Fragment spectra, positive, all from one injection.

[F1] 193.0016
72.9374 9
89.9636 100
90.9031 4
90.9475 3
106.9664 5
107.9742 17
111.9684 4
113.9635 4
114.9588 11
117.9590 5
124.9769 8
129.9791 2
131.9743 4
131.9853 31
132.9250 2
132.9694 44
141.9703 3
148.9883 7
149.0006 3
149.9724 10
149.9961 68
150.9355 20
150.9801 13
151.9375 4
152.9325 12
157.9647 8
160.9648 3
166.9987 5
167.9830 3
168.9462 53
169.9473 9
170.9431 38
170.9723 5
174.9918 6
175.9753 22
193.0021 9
Reads as inorganic or metal-containing ion. Observed at 736 s.

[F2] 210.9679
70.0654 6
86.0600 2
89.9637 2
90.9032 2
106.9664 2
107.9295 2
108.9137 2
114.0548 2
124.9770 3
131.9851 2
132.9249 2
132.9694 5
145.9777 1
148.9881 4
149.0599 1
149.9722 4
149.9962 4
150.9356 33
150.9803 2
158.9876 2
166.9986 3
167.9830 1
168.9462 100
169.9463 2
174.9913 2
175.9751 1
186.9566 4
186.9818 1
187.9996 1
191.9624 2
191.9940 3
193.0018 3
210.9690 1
Reads as inorganic or metal-containing ion. Observed at 740 s.

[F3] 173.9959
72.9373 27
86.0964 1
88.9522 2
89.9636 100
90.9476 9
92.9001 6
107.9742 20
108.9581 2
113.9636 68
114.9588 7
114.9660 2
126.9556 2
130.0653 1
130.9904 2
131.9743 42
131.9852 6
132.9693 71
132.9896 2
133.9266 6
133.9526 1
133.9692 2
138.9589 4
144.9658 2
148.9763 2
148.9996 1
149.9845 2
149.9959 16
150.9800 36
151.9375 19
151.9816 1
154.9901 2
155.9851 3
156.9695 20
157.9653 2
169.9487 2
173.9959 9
Reads as inorganic or metal-containing ion. Observed at 740 s.

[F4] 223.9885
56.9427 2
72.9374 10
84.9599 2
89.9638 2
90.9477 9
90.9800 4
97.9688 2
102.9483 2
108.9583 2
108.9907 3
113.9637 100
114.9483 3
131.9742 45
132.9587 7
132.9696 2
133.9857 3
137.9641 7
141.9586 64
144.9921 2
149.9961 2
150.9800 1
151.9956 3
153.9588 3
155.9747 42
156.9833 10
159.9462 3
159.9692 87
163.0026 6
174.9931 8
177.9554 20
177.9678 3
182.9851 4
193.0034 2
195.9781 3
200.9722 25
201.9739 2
Reads as inorganic or metal-containing ion. Observed at 738 s.

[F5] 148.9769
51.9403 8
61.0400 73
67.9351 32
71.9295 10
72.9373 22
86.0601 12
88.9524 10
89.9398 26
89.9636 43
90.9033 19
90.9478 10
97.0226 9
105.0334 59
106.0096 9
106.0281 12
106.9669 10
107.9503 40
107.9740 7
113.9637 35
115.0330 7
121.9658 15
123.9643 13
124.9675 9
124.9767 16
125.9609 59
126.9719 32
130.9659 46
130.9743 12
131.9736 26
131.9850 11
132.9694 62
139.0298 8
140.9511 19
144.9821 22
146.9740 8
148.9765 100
Reads as inorganic or metal-containing ion. Observed at 736 s.

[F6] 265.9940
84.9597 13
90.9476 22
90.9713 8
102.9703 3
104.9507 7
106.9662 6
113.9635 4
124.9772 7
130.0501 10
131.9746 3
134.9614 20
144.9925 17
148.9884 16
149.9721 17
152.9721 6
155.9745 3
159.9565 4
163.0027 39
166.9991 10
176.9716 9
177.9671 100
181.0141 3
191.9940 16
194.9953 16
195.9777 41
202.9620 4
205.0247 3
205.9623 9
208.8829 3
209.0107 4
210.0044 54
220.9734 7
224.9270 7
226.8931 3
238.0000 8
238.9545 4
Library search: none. No confident formula. Precursor loses C2H2O3 to 191.9940. Observed at 738 s.

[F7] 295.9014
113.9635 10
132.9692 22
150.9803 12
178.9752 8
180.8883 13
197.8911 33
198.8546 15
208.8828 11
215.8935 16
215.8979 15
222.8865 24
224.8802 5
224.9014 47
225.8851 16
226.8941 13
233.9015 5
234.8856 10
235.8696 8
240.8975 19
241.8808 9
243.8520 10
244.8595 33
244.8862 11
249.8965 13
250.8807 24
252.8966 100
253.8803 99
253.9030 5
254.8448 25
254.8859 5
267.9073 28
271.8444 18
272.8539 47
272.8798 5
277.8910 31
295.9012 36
Reads as inorganic or metal-containing ion. Observed at 735 s.

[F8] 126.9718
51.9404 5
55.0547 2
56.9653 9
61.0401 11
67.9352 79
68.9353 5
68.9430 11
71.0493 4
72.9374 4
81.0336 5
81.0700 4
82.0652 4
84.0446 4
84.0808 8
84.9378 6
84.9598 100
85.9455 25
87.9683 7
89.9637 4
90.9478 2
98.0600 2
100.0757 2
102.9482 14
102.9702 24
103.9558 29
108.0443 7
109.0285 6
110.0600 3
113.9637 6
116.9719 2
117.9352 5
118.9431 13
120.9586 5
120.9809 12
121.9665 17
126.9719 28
Reads as inorganic or metal-containing ion. Observed at 737 s.

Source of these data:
Organism or sample type: Homo sapiens
Mass spectrometer: Q Exactive
Method: C18 RP-UHPLC, positive mode, Q Exactive
Material: urine
Study: IIN - Seed Urine Data
